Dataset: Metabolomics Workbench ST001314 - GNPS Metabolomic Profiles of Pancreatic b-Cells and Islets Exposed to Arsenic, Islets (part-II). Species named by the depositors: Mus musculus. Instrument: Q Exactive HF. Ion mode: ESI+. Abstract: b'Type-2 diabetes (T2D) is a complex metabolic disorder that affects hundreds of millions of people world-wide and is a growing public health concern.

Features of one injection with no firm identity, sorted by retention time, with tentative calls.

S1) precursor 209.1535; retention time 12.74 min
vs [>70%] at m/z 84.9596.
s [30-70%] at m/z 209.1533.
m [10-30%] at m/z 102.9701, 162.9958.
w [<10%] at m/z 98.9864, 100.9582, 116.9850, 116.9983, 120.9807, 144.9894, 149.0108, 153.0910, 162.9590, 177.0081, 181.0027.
Ion formula probably C13H21O2+. This spectrum alone may not be enough to confirm it. Some main peaks are unassigned, so the spectrum may be mixed.

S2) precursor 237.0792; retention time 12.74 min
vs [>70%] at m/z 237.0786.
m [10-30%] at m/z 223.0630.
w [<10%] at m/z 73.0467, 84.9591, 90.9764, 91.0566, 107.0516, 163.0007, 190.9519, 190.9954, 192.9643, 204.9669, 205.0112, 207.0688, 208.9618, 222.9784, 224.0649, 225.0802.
Reads as siloxane background ion. Confidence 0.95.

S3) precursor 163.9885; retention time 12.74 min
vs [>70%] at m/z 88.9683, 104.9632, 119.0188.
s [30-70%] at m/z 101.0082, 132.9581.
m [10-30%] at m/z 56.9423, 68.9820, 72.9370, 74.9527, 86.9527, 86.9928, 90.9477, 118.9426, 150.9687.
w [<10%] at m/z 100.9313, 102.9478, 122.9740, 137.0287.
Reads as inorganic or metal-containing ion. Confidence 0.80.

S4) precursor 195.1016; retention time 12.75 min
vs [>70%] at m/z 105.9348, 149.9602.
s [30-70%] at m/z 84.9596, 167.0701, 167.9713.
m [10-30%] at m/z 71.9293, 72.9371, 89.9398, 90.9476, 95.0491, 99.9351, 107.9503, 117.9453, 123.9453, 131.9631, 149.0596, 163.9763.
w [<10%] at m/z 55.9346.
Ion formula C11H15O3+; adduct and structure open. Some main peaks are unassigned, so the spectrum may be mixed.

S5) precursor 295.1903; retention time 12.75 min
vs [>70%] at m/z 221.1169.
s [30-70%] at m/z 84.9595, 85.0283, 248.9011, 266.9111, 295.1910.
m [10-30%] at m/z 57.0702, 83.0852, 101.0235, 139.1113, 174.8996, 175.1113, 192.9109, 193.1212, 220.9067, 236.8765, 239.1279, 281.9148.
Ion C17H27O4+, likely [M+H]+ of C17H26O4; structure open. Confidence 0.75.
Annotated peaks: 295.1910 = C17H27O4+ precursor; 239.1279 = C13H19O4+ (loss of C4H8); 221.1169 = C13H17O3+ (loss of C4H10O); 193.1212 = C12H17O2+; 175.1113 = C12H15O+; 139.1113 = C9H15O+; 101.0235 = C4H5O3+; 85.0283 = C4H5O2+; 83.0852 = C6H11+; 57.0702 = C4H9+

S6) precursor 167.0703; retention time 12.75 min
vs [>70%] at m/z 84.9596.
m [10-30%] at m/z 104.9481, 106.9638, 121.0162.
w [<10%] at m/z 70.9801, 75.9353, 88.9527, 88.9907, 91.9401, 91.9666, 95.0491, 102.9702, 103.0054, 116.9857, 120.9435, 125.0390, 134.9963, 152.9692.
Ion formula probably C9H11O3+. This scan alone may not settle the call. Some main peaks are unassigned, so the spectrum may be mixed.

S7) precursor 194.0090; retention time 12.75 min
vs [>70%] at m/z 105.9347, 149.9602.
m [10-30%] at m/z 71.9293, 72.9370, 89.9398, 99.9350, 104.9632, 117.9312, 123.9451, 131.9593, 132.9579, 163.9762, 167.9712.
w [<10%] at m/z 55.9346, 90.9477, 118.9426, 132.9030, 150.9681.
Reads as inorganic or metal-containing ion. Confidence 0.80.

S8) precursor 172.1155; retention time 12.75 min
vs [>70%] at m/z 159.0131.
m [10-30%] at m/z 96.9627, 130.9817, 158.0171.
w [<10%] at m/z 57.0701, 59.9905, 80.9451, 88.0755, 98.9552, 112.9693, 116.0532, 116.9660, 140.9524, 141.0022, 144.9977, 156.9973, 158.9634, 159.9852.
Ion formula probably C9H18NS+. This ion alone may not settle the call. Some main peaks are unassigned, so the spectrum may be mixed.

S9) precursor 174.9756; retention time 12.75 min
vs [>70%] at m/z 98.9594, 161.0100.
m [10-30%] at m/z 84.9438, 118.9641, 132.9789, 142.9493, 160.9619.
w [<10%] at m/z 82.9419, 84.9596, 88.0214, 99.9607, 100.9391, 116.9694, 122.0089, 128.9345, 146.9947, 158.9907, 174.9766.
Reads as inorganic or metal-containing ion. Confidence 0.80.

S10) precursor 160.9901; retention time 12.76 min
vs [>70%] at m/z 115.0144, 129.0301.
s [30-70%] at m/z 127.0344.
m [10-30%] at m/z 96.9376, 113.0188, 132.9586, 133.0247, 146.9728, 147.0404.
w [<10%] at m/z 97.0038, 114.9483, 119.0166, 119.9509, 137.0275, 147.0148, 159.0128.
Reads as magnesium adduct ion (MgC7H5OS+). Confidence 0.63.

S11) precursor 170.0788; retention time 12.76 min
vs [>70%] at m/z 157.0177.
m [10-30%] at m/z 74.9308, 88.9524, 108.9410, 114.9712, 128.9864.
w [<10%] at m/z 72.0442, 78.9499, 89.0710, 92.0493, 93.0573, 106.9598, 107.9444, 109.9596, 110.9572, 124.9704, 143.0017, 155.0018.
Ion formula C6H13NNaO3+; adduct and structure open. This ion alone may not settle the call. Some main peaks are unassigned, so the spectrum may be mixed.

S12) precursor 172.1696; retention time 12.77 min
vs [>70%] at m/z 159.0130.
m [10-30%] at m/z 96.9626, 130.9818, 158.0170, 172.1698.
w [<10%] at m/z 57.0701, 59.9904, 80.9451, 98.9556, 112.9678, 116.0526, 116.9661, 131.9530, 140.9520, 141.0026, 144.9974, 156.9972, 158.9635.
Ion formula C10H22NO+; adduct and structure open. This scan alone may not settle the call. Some main peaks are unassigned, so the spectrum may be mixed.

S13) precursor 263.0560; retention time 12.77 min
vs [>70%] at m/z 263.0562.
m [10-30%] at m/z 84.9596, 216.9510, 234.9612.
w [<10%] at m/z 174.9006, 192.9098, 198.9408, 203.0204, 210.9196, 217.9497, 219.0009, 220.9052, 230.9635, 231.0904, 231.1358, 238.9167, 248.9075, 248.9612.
Reads as inorganic or metal-containing ion. Confidence 0.80.

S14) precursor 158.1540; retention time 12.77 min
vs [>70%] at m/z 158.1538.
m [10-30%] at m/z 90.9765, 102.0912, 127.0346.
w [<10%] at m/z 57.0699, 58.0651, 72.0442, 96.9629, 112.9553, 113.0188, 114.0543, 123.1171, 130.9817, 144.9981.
Ion formula probably C9H20NO+.

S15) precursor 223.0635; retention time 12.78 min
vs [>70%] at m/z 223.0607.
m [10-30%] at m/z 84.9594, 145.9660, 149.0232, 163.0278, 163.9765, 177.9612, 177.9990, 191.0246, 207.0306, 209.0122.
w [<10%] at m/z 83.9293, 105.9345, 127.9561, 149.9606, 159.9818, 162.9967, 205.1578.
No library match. No confident formula.

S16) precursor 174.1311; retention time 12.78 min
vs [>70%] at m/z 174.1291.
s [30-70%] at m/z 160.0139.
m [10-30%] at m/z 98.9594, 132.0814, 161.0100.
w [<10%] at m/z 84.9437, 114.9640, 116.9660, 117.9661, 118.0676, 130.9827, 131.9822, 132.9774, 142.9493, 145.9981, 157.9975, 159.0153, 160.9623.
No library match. No confident formula. Mass differences fit C4H8 to 118.0676.

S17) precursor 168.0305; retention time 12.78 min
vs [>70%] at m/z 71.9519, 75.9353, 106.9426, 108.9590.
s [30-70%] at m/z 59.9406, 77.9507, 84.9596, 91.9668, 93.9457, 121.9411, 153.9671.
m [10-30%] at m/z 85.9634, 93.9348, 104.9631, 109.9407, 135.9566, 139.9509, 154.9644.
Reads as inorganic or metal-containing ion. Confidence 0.80.

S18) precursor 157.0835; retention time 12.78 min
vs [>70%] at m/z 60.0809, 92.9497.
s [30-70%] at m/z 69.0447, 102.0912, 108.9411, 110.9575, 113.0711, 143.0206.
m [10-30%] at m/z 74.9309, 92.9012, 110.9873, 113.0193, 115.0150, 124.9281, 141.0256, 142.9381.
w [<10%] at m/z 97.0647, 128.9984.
Ion formula probably C6H14NaO3+. This spectrum alone may not be enough to confirm it.

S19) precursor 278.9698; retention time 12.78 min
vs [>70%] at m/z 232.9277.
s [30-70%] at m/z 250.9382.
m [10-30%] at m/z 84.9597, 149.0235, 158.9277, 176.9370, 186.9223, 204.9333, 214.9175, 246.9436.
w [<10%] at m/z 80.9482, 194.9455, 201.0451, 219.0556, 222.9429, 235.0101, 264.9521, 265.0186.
Reads as inorganic or metal-containing ion. Confidence 0.80.

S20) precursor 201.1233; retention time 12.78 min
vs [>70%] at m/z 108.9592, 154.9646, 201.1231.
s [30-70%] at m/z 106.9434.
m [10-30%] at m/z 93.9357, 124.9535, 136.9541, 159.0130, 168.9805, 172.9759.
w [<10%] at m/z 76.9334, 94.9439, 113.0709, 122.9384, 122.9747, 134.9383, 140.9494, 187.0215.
Reads as inorganic or metal-containing ion. Confidence 0.80.

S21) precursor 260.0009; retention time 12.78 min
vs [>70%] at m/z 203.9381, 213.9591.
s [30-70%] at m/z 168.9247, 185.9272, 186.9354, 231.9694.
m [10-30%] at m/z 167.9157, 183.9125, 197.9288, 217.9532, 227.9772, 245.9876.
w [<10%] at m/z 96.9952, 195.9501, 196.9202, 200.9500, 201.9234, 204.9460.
Reads as inorganic or metal-containing ion. Confidence 0.80.

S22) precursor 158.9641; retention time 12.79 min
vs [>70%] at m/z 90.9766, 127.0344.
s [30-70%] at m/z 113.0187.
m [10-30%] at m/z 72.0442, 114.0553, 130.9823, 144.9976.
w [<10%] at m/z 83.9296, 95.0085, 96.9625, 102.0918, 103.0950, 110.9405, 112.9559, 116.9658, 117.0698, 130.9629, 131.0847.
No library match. No confident formula.

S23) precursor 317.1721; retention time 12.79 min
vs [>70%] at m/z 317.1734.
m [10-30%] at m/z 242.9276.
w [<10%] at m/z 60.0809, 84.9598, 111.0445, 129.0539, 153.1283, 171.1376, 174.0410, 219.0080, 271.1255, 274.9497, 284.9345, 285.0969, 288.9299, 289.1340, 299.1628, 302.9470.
Ion formula C17H26NaO4+; adduct and structure open. This ion alone may not settle the call.

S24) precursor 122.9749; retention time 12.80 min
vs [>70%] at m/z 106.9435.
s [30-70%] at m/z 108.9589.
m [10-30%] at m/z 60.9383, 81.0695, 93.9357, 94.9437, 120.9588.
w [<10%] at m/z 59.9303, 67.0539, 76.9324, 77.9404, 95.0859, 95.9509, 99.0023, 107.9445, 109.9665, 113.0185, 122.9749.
Reads as inorganic or metal-containing ion. Confidence 0.80.

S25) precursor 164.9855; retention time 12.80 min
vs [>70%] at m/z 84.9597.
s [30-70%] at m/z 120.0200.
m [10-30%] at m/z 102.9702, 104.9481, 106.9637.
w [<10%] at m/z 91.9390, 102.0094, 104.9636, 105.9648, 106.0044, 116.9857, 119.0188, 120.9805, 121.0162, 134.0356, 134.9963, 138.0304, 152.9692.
Reads as inorganic or metal-containing ion. Confidence 0.80.
